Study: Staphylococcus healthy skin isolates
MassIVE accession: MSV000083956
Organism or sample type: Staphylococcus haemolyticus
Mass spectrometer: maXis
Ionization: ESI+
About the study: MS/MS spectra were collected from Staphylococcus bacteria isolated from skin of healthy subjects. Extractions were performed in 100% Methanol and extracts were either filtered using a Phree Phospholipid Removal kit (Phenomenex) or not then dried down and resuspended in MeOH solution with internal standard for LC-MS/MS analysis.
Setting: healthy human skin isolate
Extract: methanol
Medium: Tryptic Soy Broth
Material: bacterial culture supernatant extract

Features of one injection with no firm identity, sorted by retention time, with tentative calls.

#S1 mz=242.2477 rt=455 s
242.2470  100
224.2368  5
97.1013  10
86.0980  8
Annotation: C15H32NO+; most likely C15H31NO as [M+H]+. No structure assigned.
Ranked candidates for C15H31NO [M+H]+: 27% octapinol, CCCC(CCC)CC1CCN(CCO)CC1 | 11% CCCCCCCCCC1CC(O)CC(C)N1 | 6% 1-[(2R,6R)-6-methylpiperidin-2-yl]nonan-3-ol, CCCCCCC(O)CCC1CCCC(C)N1 | 56% none of these
Peak assignments: 86.0980 C5H12N+ | 97.1013 C7H13+ | 224.2368 C15H30N+ (H2O lost) | 242.2470 C15H32NO+ precursor

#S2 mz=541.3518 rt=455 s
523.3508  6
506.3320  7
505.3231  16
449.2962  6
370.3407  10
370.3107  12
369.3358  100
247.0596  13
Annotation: Tentatively the lipid LPG 20:0 (C26H53O9P, [M+H]+).
Peak assignments: 369.3358 C23H45O3+ | 505.3231 C26H50O7P+ (2 H2O lost)

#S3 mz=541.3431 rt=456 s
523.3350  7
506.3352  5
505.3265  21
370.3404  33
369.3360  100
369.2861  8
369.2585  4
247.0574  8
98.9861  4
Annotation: Tentatively the lipid LPG 20:0 (C26H53O9P, [M+H]+).
Peak assignments: 369.3360 C23H45O3+ | 505.3265 C26H50O7P+ (2 H2O lost) | 523.3350 C26H52O8P+ (H2O lost)

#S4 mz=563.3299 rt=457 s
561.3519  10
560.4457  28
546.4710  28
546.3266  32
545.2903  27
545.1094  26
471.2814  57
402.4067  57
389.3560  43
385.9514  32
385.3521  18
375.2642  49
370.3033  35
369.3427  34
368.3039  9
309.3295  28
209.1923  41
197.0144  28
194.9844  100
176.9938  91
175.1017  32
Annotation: Ion formula probably C26H53NaO9P+. This scan alone may not settle the call.

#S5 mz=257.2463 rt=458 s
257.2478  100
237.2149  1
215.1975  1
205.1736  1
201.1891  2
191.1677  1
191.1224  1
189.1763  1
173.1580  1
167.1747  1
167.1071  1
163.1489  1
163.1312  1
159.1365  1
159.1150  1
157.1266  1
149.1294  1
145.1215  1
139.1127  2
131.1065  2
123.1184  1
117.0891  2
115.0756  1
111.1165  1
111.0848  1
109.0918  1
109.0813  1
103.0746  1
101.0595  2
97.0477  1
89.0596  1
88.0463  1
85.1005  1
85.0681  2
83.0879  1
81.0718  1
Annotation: The ion is C16H33O2+.

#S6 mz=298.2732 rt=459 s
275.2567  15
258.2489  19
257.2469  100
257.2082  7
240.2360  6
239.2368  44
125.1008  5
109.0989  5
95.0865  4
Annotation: The ion is C18H36NO2+. This scan alone may not settle the call.
Peak assignments: 95.0865 C7H11+ | 239.2368 C16H31O+ (C2H5NO lost) | 257.2469 C16H33O2+ (C2H3N lost)

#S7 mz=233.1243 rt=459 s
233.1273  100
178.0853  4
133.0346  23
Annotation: The ion is C11H18N2NaO2+. This ion alone may not settle the call.

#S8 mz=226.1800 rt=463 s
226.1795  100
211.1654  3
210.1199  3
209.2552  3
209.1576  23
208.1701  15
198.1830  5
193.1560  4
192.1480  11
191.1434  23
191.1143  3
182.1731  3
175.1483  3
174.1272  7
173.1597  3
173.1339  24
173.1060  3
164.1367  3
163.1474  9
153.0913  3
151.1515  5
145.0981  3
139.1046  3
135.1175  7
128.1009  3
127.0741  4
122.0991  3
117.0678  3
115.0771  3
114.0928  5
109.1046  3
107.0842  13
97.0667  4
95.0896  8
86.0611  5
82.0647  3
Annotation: Ion formula probably C13H24NO2+.
Peak assignments: 82.0647 C5H8N+ | 86.0611 C4H8NO+ | 107.0842 C8H11+ | 114.0928 C6H12NO+ | 115.0771 C6H11O2+ | 117.0678 C9H9+ | 127.0741 C7H11O2+ (C6H13N lost) | 135.1175 C10H15+ (C3H9NO2 lost) | 153.0913 C9H13O2+ (C4H11N lost) | 163.1474 C12H19+ (CH5NO2 lost) | 173.1339 C13H17+ (2 H2O + NH3 lost) | 174.1272 C12H16N+ (CH8O2 lost) | 191.1434 C13H19O+ (H2O + NH3 lost) | 198.1830 C12H24NO+ (CO lost) | 208.1701 C13H22NO+ (H2O lost) | 226.1795 C13H24NO2+ precursor

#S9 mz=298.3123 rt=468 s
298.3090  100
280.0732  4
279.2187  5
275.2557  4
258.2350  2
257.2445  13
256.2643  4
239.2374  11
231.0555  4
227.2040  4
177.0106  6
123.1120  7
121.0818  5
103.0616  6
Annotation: Ion formula probably C19H40NO+. This scan alone may not settle the call.

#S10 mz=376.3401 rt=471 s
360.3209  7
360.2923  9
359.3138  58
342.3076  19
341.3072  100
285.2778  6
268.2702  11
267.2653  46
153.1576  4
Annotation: Tentatively the lipid MG 18:0 (C21H42O4, [M+NH4]+).
Peak assignments: 267.2653 C18H35O+ | 285.2778 C18H37O2+ (C3H9NO2 lost) | 341.3072 C21H41O3+ (H2O + NH3 lost) | 359.3138 C21H43O4+ (NH3 lost)

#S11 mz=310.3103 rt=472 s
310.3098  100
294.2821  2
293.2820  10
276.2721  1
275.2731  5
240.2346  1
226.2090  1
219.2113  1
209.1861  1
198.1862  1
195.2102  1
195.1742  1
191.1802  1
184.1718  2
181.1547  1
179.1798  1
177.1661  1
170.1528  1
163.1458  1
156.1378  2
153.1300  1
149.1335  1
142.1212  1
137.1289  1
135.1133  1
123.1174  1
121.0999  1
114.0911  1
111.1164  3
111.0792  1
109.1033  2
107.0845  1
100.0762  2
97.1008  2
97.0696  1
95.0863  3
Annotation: Tentatively the lipid FA 20:1 amide (C20H39NO, [M+H]+).
Peak assignments: 95.0863 C7H11+ | 97.1008 C7H13+ | 100.0762 C5H10NO+ | 107.0845 C8H11+ | 111.0792 C7H11O+ | 111.1164 C8H15+ | 114.0911 C6H12NO+ | 121.0999 C9H13+ | 123.1174 C9H15+ | 142.1212 C8H16NO+ | 149.1335 C11H17+ | 156.1378 C9H18NO+ | 170.1528 C10H20NO+ | 179.1798 C13H23+ | 195.1742 C13H23O+ | 195.2102 C14H27+ | 198.1862 C12H24NO+ | 240.2346 C15H30NO+ (C5H10 lost) | 275.2731 C20H35+ (H2O + NH3 lost) | 293.2820 C20H37O+ (NH3 lost) | 294.2821 C19H36NO+ (CH4 lost) | 310.3098 C20H40NO+ precursor

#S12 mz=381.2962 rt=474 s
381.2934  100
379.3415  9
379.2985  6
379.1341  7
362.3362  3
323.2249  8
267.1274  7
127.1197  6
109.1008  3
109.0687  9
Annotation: Ion formula probably C21H42NaO4+. This ion alone may not settle the call.

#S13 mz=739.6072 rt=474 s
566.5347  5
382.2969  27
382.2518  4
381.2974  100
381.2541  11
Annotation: Ion formula probably C42H84NaO8+.

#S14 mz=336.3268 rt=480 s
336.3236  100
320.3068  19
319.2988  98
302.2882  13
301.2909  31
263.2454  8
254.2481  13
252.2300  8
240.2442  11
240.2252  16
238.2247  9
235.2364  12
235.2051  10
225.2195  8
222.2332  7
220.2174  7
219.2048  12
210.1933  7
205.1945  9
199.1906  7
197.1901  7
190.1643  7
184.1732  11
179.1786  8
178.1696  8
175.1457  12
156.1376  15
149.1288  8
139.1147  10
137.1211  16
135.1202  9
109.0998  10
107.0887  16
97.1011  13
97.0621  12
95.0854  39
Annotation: Ion formula probably C22H42NO+.
Peak assignments: 95.0854 C7H11+ | 97.1011 C7H13+ | 109.0998 C8H13+ | 156.1376 C9H18NO+ | 179.1786 C13H23+ | 197.1901 C13H25O+ | 205.1945 C15H25+ | 225.2195 C15H29O+ | 235.2051 C16H27O+ | 252.2300 C16H30NO+ (C6H12 lost) | 254.2481 C16H32NO+ (C6H10 lost) | 301.2909 C22H37+ (H2O + NH3 lost) | 319.2988 C22H39O+ (NH3 lost) | 336.3236 C22H42NO+ precursor

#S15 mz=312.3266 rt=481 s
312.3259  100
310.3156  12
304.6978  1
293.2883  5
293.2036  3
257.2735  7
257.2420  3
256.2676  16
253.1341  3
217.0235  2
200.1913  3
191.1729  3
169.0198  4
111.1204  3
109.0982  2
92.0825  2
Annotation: Ion formula probably C20H42NO+. This scan alone may not settle the call.

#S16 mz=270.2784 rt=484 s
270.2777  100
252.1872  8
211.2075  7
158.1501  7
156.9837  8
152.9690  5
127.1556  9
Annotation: The ion is C17H36NO+. This scan alone may not settle the call.
